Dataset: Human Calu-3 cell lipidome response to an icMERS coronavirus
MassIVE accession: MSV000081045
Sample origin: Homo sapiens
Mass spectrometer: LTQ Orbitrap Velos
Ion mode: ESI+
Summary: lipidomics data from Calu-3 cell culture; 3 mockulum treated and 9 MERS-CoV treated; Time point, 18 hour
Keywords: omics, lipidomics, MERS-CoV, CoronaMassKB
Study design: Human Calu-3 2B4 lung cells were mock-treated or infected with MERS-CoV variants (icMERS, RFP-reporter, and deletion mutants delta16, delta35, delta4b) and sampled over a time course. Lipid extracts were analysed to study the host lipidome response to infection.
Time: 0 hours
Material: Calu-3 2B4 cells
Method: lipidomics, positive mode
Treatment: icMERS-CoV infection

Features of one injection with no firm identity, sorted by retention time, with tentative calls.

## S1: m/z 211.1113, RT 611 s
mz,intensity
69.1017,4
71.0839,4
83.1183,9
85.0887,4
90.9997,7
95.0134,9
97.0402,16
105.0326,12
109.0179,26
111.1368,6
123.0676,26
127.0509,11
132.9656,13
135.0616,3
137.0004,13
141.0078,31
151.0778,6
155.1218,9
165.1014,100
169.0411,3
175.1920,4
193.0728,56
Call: The ion is C15H15O+. This scan alone may not settle the call. Some main peaks are unassigned, so the spectrum may be mixed.

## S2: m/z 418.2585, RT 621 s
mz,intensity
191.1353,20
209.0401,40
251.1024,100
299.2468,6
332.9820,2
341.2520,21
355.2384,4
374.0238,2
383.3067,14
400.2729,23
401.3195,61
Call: The ion is C24H36NO5+. This scan alone may not settle the call. Some main peaks are unassigned, so the spectrum may be mixed.

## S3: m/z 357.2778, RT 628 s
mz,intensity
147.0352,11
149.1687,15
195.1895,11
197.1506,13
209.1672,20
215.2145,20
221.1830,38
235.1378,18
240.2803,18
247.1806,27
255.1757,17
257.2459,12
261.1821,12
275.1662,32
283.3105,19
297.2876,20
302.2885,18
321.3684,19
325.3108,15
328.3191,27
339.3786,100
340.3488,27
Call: The ion is C24H37O2+. This scan alone may not settle the call. Some main peaks are unassigned, so the spectrum may be mixed.

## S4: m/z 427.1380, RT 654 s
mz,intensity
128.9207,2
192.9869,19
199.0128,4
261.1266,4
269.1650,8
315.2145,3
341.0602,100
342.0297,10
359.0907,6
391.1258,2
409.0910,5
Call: Ion formula probably C23H23O8+. This scan alone may not settle the call. Some main peaks are unassigned, so the spectrum may be mixed.

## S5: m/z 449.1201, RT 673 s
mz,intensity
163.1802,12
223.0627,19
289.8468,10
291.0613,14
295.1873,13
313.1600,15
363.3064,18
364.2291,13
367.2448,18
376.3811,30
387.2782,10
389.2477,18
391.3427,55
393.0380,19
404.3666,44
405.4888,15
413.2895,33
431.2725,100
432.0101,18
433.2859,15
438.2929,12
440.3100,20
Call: Ion formula probably C23H22NaO8+. Another ion of the same compound would help confirm this.

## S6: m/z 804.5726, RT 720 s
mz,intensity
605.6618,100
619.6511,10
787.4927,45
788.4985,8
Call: The ion is C43H83NO10P+. This scan alone may not settle the call. Some main peaks are unassigned, so the spectrum may be mixed.

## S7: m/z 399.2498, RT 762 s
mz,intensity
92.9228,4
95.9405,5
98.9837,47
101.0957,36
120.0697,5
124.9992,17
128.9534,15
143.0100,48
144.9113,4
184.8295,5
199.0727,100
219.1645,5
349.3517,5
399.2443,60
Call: [M+H]+ of C18H39O7P, probably Tri(butoxyethyl)phosphate, CCCCOCCOP(=O)(OCCOCCCC)OCCOCCCC. Likely class: Organic phosphoric acids and derivatives. Confidence 0.84.
Candidates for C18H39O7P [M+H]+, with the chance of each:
  Tri(butoxyethyl)phosphate, CCCCOCCOP(=O)(OCCOCCCC)OCCOCCCC (84%)
  not listed (16%)

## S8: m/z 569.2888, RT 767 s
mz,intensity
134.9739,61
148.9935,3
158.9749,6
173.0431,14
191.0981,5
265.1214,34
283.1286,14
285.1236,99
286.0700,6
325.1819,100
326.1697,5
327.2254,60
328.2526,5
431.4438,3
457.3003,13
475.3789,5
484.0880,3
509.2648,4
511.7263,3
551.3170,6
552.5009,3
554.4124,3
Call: Ion formula probably C36H41O6+. This scan alone may not settle the call. Some main peaks are unassigned, so the spectrum may be mixed.

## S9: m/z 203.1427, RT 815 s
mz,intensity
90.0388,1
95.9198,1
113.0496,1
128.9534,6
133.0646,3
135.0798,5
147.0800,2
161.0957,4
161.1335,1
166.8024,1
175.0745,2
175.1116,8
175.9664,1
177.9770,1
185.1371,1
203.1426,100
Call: Ion formula probably C14H19O+. Confidence 0.85.

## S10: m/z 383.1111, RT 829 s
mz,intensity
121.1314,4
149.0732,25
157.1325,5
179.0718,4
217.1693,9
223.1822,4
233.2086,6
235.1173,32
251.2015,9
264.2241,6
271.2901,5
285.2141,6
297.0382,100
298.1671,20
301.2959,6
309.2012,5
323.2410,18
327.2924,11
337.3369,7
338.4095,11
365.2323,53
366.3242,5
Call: Ion formula probably C21H19O7+.

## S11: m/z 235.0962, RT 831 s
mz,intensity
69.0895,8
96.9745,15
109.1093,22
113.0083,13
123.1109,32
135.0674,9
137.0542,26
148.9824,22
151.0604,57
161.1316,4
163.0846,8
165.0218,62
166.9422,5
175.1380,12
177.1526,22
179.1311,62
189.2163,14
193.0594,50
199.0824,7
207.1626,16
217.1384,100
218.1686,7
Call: Ion formula probably C13H15O4+. This scan alone may not settle the call. Some main peaks are unassigned, so the spectrum may be mixed.

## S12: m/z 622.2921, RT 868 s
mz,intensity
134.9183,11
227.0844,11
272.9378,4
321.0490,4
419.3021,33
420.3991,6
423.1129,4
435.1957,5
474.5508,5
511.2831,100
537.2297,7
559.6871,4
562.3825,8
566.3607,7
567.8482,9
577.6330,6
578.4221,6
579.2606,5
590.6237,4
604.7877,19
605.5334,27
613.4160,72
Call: The ion is C36H45ClNO6+. This scan alone may not settle the call.

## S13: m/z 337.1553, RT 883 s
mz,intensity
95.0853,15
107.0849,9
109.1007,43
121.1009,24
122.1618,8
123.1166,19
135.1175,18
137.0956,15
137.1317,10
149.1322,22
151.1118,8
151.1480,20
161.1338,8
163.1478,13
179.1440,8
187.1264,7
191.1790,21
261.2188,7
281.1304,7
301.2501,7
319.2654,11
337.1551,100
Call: Small ions: 151.1480 C11H19+, 149.1322 C11H17+, 123.1166 C9H15+, 121.1009 C9H13+, 109.1007 C8H13+.

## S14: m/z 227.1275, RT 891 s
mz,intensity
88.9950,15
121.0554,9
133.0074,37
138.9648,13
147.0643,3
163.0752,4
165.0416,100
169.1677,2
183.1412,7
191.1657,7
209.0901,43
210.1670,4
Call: The ion is C12H19O4+. This scan alone may not settle the call. Some main peaks are unassigned, so the spectrum may be mixed.

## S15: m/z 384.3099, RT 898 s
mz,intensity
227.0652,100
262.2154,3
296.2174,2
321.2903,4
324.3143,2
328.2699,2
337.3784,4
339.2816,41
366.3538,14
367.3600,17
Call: Ion formula probably C22H42NO4+. This scan alone may not settle the call. Some main peaks are unassigned, so the spectrum may be mixed.

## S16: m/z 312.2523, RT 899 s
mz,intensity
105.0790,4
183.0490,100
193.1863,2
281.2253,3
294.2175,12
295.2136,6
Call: Ion formula probably C18H34NO3+. This scan alone may not settle the call. Some main peaks are unassigned, so the spectrum may be mixed.

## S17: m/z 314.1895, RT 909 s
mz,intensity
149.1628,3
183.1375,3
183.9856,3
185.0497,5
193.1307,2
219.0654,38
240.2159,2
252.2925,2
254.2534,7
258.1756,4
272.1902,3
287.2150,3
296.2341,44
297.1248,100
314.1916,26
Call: Ion formula probably C23H24N+. Another ion of the same compound would help confirm this. Some main peaks are unassigned, so the spectrum may be mixed.

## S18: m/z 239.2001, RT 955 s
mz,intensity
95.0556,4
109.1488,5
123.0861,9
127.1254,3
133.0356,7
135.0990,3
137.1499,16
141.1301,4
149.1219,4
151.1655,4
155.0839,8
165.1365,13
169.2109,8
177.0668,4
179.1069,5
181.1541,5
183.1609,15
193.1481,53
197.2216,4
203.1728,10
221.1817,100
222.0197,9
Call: Ion formula probably C15H27O2+. Some main peaks are unassigned, so the spectrum may be mixed.

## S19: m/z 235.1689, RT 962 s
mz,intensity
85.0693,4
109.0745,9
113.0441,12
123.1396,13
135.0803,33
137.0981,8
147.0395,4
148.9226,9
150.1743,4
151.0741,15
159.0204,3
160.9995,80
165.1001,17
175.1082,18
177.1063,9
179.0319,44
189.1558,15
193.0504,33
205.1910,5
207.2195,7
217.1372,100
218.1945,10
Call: The ion is C15H23O2+. This scan alone may not settle the call. Some main peaks are unassigned, so the spectrum may be mixed.

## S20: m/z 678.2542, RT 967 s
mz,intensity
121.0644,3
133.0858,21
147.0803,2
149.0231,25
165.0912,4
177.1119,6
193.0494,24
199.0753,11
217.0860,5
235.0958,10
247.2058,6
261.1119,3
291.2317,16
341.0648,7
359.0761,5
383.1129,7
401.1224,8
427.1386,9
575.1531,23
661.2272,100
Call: Likely formula C36H36O12 ([M+NH4]+, ion C36H40NO12+). Confidence 0.71.
Candidates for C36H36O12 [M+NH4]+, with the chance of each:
  CC1(C)COC(=O)c2ccc(cc2)C(=O)OCCOC(=O)c2ccc(cc2)C(=O)OCC(C)(C)COC(=O)c2ccc(cc2)C(=O)OC1 (in silico) (6%)
  CC1(C)COC(=O)c2cccc(c2)C(=O)OCCOC(=O)c2cccc(c2)C(=O)OCC(C)(C)COC(=O)c2cccc(c2)C(=O)OC1 (in silico) (5%)
  not listed (89%)

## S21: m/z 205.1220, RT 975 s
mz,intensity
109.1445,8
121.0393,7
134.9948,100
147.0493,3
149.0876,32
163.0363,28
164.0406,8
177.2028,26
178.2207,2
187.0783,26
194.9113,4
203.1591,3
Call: The ion is C13H17O2+. This scan alone may not settle the call. Some main peaks are unassigned, so the spectrum may be mixed.

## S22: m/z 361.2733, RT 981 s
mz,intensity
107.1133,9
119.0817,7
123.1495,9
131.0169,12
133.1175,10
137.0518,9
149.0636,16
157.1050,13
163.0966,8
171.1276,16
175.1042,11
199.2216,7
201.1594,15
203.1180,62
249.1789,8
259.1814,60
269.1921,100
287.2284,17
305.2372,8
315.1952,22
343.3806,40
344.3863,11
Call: The ion is C23H37O3+. This scan alone may not settle the call. Some main peaks are unassigned, so the spectrum may be mixed.
